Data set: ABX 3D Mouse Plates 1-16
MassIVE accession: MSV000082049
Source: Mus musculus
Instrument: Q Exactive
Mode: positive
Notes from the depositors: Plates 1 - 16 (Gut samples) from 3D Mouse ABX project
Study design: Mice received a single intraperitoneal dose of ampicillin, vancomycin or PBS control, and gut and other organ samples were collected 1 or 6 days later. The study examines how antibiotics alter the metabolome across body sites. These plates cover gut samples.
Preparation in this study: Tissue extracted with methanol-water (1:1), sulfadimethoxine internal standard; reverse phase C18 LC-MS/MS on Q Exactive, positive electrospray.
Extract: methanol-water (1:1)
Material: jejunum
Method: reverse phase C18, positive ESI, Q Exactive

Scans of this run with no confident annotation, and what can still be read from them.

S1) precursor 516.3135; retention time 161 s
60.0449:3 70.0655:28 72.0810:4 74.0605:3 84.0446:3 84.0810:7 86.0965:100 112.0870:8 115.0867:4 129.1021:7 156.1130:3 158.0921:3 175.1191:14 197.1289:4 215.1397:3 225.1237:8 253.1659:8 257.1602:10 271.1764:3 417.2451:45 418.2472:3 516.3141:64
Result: Ion C22H42N7O7+, likely [M+H]+ of C22H41N7O7; structure open. Estimated probability 0.83.
Peak assignments: 70.0655 C4H8N+ | 84.0810 C5H10N+ | 86.0965 C5H12N+ | 112.0870 C5H10N3+ | 129.1021 C6H13N2O+ | 175.1191 C6H15N4O2+ | 197.1289 C10H17N2O2+ | 225.1237 C11H17N2O3+ | 253.1659 C12H21N4O2+ | 257.1602 C11H21N4O3+ | 417.2451 C17H33N6O6+ (C5H9NO lost) | 516.3141 C22H42N7O7+ precursor

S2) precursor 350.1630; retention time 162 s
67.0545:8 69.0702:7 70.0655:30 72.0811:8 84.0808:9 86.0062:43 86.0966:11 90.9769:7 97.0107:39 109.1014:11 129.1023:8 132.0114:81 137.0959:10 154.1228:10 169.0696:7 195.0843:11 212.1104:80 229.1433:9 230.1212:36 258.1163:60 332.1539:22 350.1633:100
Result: Ion C15H28NO6S+, likely [M+H]+ of C15H27NO6S; structure open. Estimated probability 0.90.
Ranked candidates for C15H27NO6S [M+H]+: O=C(CCCCCCCC1NC(C(=O)O)CS1)OCC(O)CO (in silico) 0.21 | other 0.79
Peak assignments: 67.0545 C5H7+ | 69.0702 C5H9+ | 70.0655 C4H8N+ | 72.0811 C4H10N+ | 84.0808 C5H10N+ | 86.0062 C3H4NS+ | 86.0966 C5H12N+ | 97.0107 C5H5S+ | 109.1014 C8H13+ | 132.0114 C4H6NO2S+ | 137.0959 C9H13O+ | 154.1228 C9H16NO+ | 212.1104 C11H18NOS+ | 229.1433 C12H21O4+ | 230.1212 C11H20NO2S+ | 258.1163 C12H20NO3S+ (C3H8O3 lost) | 350.1633 C15H28NO6S+ precursor

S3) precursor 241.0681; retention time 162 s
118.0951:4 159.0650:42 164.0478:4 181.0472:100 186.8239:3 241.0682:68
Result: Tentatively triacetin, CC(=O)OCC(COC(C)=O)OC(C)=O or a related isomer (C9H14O6, [M+Na]+). Estimated probability 0.57.
Ranked candidates for C9H14O6 [M+Na]+: triacetin, CC(=O)OCC(COC(C)=O)OC(C)=O 0.44 | dimethyl 3-acetyloxypentanedioate, COC(=O)CC(CC(=O)OC)OC(C)=O 0.07 | other 0.49
Peak assignments: 159.0650 C7H11O4+ (C2H3NaO2 lost) | 181.0472 C7H10NaO4+ (C2H4O2 lost) | 241.0682 C9H14NaO6+ precursor

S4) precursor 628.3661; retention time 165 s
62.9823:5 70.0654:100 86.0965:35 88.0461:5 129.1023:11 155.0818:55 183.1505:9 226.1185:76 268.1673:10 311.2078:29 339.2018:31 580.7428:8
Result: Tentative composition C28H50N7O9+. This ion alone may not settle the call. Estimated probability 0.69.
Peak assignments: 70.0654 C4H8N+ | 86.0965 C5H12N+ | 129.1023 C6H13N2O+ | 155.0818 C7H11N2O2+ | 226.1185 C10H16N3O3+ | 311.2078 C15H27N4O3+

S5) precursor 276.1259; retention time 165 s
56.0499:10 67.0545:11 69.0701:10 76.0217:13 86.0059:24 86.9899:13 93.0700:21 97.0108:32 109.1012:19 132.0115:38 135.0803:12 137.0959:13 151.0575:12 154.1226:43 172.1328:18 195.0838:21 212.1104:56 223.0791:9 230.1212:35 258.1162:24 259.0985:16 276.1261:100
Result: [M+H]+ of C12H21NO4S; best candidate, uncertain: 2-(7-carboxyheptyl)-1,3-thiazolidine-4-carboxylic acid, O=C(O)CCCCCCCC1NC(C(=O)O)CS1. Likely class: Carboxylic acids and derivatives. Estimated probability 0.68.
Ranked candidates for C12H21NO4S [M+H]+: 2-(7-carboxyheptyl)-1,3-thiazolidine-4-carboxylic acid, O=C(O)CCCCCCCC1NC(C(=O)O)CS1 0.68 | other 0.32
Peak assignments: 56.0499 C3H6N+ | 67.0545 C5H7+ | 69.0701 C5H9+ | 76.0217 C2H6NS+ | 86.0059 C3H4NS+ | 86.9899 C3H3OS+ | 93.0700 C7H9+ | 97.0108 C5H5S+ | 109.1012 C8H13+ | 132.0115 C4H6NO2S+ | 135.0803 C9H11O+ | 137.0959 C9H13O+ | 151.0575 C9H11S+ | 154.1226 C9H16NO+ | 172.1328 C9H18NO2+ | 195.0838 C11H15OS+ (CH7NO3 lost) | 212.1104 C11H18NOS+ (CH2O2 + H2O lost) | 223.0791 C12H15O2S+ (2 H2O + NH3 lost) | 230.1212 C11H20NO2S+ (CH2O2 lost) | 258.1162 C12H20NO3S+ (H2O lost) | 276.1261 C12H22NO4S+ precursor

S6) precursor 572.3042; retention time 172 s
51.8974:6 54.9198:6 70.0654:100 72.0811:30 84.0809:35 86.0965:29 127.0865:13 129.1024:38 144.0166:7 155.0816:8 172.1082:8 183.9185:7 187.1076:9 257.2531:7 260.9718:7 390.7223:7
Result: Low-mass fragments fit 172.1082 C7H14N3O2+, 155.0816 C7H11N2O2+, 129.1024 C6H13N2O+, 127.0865 C6H11N2O+, 86.0965 C5H12N+, 84.0809 C5H10N+, 72.0811 C4H10N+, 70.0654 C4H8N+. Formula: undetermined. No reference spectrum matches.

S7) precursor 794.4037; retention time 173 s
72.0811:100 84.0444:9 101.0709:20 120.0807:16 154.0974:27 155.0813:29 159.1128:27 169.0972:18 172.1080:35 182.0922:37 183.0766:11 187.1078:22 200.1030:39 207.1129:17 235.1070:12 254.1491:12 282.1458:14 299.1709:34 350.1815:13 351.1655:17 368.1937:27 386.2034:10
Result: Ion C35H56N9O12+, likely [M+H]+ of C35H55N9O12; structure open. Estimated probability 0.87.
Peak assignments: 72.0811 C4H10N+ | 84.0444 C4H6NO+ | 101.0709 C4H9N2O+ | 120.0807 C8H10N+ | 154.0974 C7H12N3O+ | 155.0813 C7H11N2O2+ | 159.1128 C7H15N2O2+ | 169.0972 C8H13N2O2+ | 172.1080 C7H14N3O2+ | 182.0922 C8H12N3O2+ | 183.0766 C8H11N2O3+ | 187.1078 C8H15N2O3+ | 200.1030 C8H14N3O3+ | 207.1129 C11H15N2O2+ | 235.1070 C12H15N2O3+ | 254.1491 C12H20N3O3+

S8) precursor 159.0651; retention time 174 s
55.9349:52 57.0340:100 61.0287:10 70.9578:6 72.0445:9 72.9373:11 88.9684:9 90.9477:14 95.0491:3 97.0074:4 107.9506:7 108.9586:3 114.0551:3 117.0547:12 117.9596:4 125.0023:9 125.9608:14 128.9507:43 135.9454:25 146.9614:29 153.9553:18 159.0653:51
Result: Tentative composition C7H11O4+.

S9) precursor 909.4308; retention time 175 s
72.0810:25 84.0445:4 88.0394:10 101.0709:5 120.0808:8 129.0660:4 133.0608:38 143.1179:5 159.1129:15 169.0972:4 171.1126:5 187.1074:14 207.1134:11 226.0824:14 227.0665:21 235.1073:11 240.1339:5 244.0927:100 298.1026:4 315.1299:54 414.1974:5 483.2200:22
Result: Tentative composition C39H61N10O15+. Estimated probability 0.54.
Peak assignments: 72.0810 C4H10N+ | 88.0394 C3H6NO2+ | 101.0709 C4H9N2O+ | 120.0808 C8H10N+ | 129.0660 C5H9N2O2+ | 133.0608 C4H9N2O3+ | 143.1179 C7H15N2O+ | 159.1129 C7H15N2O2+ | 169.0972 C8H13N2O2+ | 171.1126 C8H15N2O2+ | 187.1074 C8H15N2O3+ | 207.1134 C11H15N2O2+ | 226.0824 C9H12N3O4+ | 227.0665 C9H11N2O5+ | 235.1073 C12H15N2O3+ | 240.1339 C11H18N3O3+ | 244.0927 C9H14N3O5+ | 298.1026 C12H16N3O6+ | 315.1299 C12H19N4O6+

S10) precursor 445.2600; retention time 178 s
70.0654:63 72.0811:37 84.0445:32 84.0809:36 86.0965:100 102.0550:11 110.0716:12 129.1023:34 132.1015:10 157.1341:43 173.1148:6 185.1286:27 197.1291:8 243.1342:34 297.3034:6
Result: Low-mass fragments fit 132.1015 C6H14NO2+, 129.1023 C6H13N2O+, 110.0716 C5H8N3+, 102.0550 C4H8NO2+, 86.0965 C5H12N+, 84.0809 C5H10N+, 84.0445 C4H6NO+, 72.0811 C4H10N+, 70.0654 C4H8N+. Formula: undetermined. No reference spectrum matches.

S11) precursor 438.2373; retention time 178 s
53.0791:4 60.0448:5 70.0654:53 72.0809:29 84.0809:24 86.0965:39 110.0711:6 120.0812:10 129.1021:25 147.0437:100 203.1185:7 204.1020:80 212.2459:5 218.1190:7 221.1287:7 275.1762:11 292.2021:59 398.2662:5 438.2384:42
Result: [M+H]+ of C25H31N3O4; best candidate, uncertain: Dicoumaroyl Spermidine, O=C(C=Cc1ccc(O)cc1)NCCCCNCCCNC(=O)C=Cc1ccc(O)cc1. Estimated probability 0.65.
Ranked candidates for C25H31N3O4 [M+H]+: Dicoumaroyl Spermidine, O=C(C=Cc1ccc(O)cc1)NCCCCNCCCNC(=O)C=Cc1ccc(O)cc1 0.65 | O=C1CC(c2ccc(O)cc2)NCCCN(C(=O)C=Cc2ccc(O)cc2)CCCCN1 0.05 | NCCCNCCCCN(C(=O)C=Cc1ccc(O)cc1)C(=O)C=Cc1ccc(O)cc1 0.03 | other 0.27
Peak assignments: 60.0448 C2H6NO+ | 70.0654 C4H8N+ | 72.0809 C4H10N+ | 84.0809 C5H10N+ | 86.0965 C5H12N+ | 110.0711 C5H8N3+ | 120.0812 C8H10N+ | 129.1021 C6H13N2O+ | 147.0437 C9H7O2+ | 203.1185 C12H15N2O+ | 204.1020 C12H14NO2+ | 221.1287 C12H17N2O2+ | 275.1762 C16H23N2O2+ | 292.2021 C16H26N3O2+ | 438.2384 C25H32N3O4+ precursor

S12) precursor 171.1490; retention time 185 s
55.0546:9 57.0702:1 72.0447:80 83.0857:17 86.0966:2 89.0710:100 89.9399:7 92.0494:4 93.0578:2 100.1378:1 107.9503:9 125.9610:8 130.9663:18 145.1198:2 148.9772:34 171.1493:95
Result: Tentatively 3-Cyclohexyl-1,1-dimethylurea, CN(C)C(=O)NC1CCCCC1 or a related isomer (C9H18N2O, [M+H]+). Estimated probability 0.64.
Ranked candidates for C9H18N2O [M+H]+: 3-Cyclohexyl-1,1-dimethylurea, CN(C)C(=O)NC1CCCCC1 0.35 | other 0.65
Peak assignments: 55.0546 C4H7+ | 72.0447 C3H6NO+ (C6H13N lost) | 83.0857 C6H11+ (C3H8N2O lost) | 89.0710 C3H9N2O+ (C6H10 lost) | 171.1493 C9H19N2O+ precursor

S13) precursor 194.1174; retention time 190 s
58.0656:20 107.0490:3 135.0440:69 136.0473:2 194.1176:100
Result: [M]+ of C11H16NO2; best candidate, uncertain: (4-carboxyphenyl)methyl-trimethylazanium, C[N+](C)(C)Cc1ccc(C(=O)O)cc1. Estimated probability 0.58.
Ranked candidates for C11H16NO2 [M]+: (4-carboxyphenyl)methyl-trimethylazanium, C[N+](C)(C)Cc1ccc(C(=O)O)cc1 0.58 | (3-carboxyphenyl)methyl-trimethylazanium, C[N+](C)(C)Cc1cccc(C(=O)O)c1 0.06 | other 0.36
Peak assignments: 58.0656 C3H8N+ | 107.0490 C7H7O+ (C4H9NO lost) | 135.0440 C8H7O2+ (C3H9N lost) | 194.1176 C11H16NO2+ precursor

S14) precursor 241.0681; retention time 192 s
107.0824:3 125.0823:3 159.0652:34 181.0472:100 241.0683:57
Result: Likely triacetin, CC(=O)OCC(COC(C)=O)OC(C)=O (C9H14O6, [M+Na]+). Likely class: Glycerolipids. Estimated probability 0.78.
Ranked candidates for C9H14O6 [M+Na]+: triacetin, CC(=O)OCC(COC(C)=O)OC(C)=O 0.78 | other 0.22
Peak assignments: 159.0652 C7H11O4+ (C2H3NaO2 lost) | 181.0472 C7H10NaO4+ (C2H4O2 lost) | 241.0683 C9H14NaO6+ precursor

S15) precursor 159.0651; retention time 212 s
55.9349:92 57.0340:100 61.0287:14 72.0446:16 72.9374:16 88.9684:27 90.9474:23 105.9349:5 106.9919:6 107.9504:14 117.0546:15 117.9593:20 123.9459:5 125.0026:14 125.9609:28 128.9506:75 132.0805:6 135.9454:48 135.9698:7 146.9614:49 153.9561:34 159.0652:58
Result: Tentative composition C7H11O4+. Much of the strong signal is not assigned to this ion.

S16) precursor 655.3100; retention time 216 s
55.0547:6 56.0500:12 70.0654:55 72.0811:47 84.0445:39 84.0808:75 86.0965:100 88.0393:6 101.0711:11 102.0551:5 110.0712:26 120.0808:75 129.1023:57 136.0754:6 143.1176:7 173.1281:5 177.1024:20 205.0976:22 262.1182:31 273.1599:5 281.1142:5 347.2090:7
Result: Tentatively CC(C)CC(NC(=O)CNC(=O)C(Cc1ccccc1)NC(=O)CN)C(=O)NC(Cc1ccccc1)C(=O)NC(CC(=O)O)C(=O)O or a related isomer (C32H42N6O9, [M+H]+). A better scan would help confirm this. Estimated probability 0.51.
Ranked candidates for C32H42N6O9 [M+H]+: CC(C)CC(NC(=O)CNC(=O)C(Cc1ccccc1)NC(=O)CN)C(=O)NC(Cc1ccccc1)C(=O)NC(CC(=O)O)C(=O)O 0.32 | CCC(C)C(NC(=O)CNC(=O)C(Cc1ccccc1)NC(=O)CN)C(=O)NC(Cc1ccccc1)C(=O)NC(CC(=O)O)C(=O)O (in silico) 0.03 | other 0.65
Peak assignments: 55.0547 C4H7+ | 56.0500 C3H6N+ | 70.0654 C4H8N+ | 72.0811 C4H10N+ | 84.0445 C4H6NO+ | 84.0808 C5H10N+ | 86.0965 C5H12N+ | 88.0393 C3H6NO2+ | 101.0711 C4H9N2O+ | 102.0551 C4H8NO2+ | 110.0712 C5H8N3+ | 120.0808 C8H10N+ | 129.1023 C6H13N2O+ | 136.0754 C8H10NO+ | 143.1176 C7H15N2O+ | 173.1281 C8H17N2O2+ | 177.1024 C10H13N2O+ | 205.0976 C11H13N2O2+ | 262.1182 C13H16N3O3+ | 273.1599 C16H21N2O2+

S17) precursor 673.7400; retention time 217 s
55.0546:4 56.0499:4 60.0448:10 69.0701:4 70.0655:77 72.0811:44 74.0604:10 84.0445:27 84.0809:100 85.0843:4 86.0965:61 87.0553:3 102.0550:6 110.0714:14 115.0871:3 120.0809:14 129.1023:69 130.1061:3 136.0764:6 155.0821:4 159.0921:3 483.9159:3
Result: Low-mass fragments fit 129.1023 C6H13N2O+, 120.0809 C8H10N+, 110.0714 C5H8N3+, 102.0550 C4H8NO2+, 86.0965 C5H12N+, 84.0809 C5H10N+, 84.0445 C4H6NO+, 74.0604 C3H8NO+, 72.0811 C4H10N+, 70.0655 C4H8N+, 60.0448 C2H6NO+. Formula: undetermined. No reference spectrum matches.

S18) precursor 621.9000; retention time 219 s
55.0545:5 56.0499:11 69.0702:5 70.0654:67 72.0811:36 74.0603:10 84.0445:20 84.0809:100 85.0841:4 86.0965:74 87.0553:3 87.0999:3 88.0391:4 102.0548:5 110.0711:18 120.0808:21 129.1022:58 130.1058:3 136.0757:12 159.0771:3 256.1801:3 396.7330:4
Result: Low-mass fragments fit 136.0757 C8H10NO+, 129.1022 C6H13N2O+, 120.0808 C8H10N+, 110.0711 C5H8N3+, 86.0965 C5H12N+, 84.0809 C5H10N+, 84.0445 C4H6NO+, 74.0603 C3H8NO+, 72.0811 C4H10N+, 70.0654 C4H8N+, 56.0499 C3H6N+. Formula: undetermined. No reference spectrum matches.

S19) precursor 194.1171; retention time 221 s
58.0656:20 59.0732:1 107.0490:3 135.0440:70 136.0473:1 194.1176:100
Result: [M]+ of C11H16NO2; best candidate, uncertain: (4-carboxyphenyl)methyl-trimethylazanium, C[N+](C)(C)Cc1ccc(C(=O)O)cc1. Estimated probability 0.58.
Ranked candidates for C11H16NO2 [M]+: (4-carboxyphenyl)methyl-trimethylazanium, C[N+](C)(C)Cc1ccc(C(=O)O)cc1 0.58 | (3-carboxyphenyl)methyl-trimethylazanium, C[N+](C)(C)Cc1cccc(C(=O)O)c1 0.06 | other 0.36
Peak assignments: 58.0656 C3H8N+ | 107.0490 C7H7O+ (C4H9NO lost) | 135.0440 C8H7O2+ (C3H9N lost) | 194.1176 C11H16NO2+ precursor

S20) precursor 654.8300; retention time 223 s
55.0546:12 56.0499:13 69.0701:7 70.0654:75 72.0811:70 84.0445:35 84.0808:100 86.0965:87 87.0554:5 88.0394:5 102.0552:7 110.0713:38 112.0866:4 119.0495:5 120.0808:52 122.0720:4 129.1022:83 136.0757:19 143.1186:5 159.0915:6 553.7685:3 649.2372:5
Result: Low-mass fragments fit 159.0915 C10H11N2+, 136.0757 C8H10NO+, 129.1022 C6H13N2O+, 120.0808 C8H10N+, 110.0713 C5H8N3+, 102.0552 C4H8NO2+, 88.0394 C3H6NO2+, 86.0965 C5H12N+, 84.0808 C5H10N+, 84.0445 C4H6NO+, 72.0811 C4H10N+, 70.0654 C4H8N+, 69.0701 C5H9+, 56.0499 C3H6N+, 55.0546 C4H7+. Formula: undetermined. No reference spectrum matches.

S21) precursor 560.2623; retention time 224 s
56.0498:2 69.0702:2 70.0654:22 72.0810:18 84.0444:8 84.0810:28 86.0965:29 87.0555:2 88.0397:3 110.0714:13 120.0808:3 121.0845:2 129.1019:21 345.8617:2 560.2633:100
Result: Low-mass fragments fit 129.1019 C6H13N2O+, 120.0808 C8H10N+, 110.0714 C5H8N3+, 88.0397 C3H6NO2+, 87.0555 C3H7N2O+, 86.0965 C5H12N+, 84.0810 C5H10N+, 84.0444 C4H6NO+, 72.0810 C4H10N+, 70.0654 C4H8N+, 69.0702 C5H9+, 56.0498 C3H6N+. Formula: undetermined. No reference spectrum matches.

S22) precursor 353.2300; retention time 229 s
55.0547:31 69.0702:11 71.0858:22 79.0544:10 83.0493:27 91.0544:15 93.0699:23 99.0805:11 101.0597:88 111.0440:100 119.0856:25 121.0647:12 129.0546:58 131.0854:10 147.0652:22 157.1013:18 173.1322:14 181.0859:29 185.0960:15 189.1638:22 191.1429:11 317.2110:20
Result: Tentatively PGI2, CCCCCC(O)C=CC1C(O)CC2OC(=CCCCC(=O)O)CC21 or a related isomer (C20H32O5, [M+H]+). Estimated probability 0.54.
Ranked candidates: 6-keto-PGF1a, CCCCCC(O)C=CC1C(O)CC(O)C1CC(=O)CCCCC(=O)O as [M+H-H2O]+ 0.30 | PGI2, CCCCCC(O)C=CC1C(O)CC2OC(=CCCCC(=O)O)CC21 as [M+H]+ 0.19 | other 0.51
Peak assignments: 55.0547 C4H7+ | 69.0702 C5H9+ | 71.0858 C5H11+ | 79.0544 C6H7+ | 83.0493 C5H7O+ | 91.0544 C7H7+ | 93.0699 C7H9+ | 99.0805 C6H11O+ | 101.0597 C5H9O2+ | 111.0440 C6H7O2+ | 119.0856 C9H11+ | 121.0647 C8H9O+ | 129.0546 C6H9O3+ | 131.0854 C10H11+ | 147.0652 C6H11O4+ | 157.1013 C12H13+ | 173.1322 C13H17+ | 181.0859 C10H13O3+ | 185.0960 C13H13O+ | 189.1638 C14H21+ | 191.1429 C13H19O+ | 317.2110 C20H29O3+ (2 H2O lost)
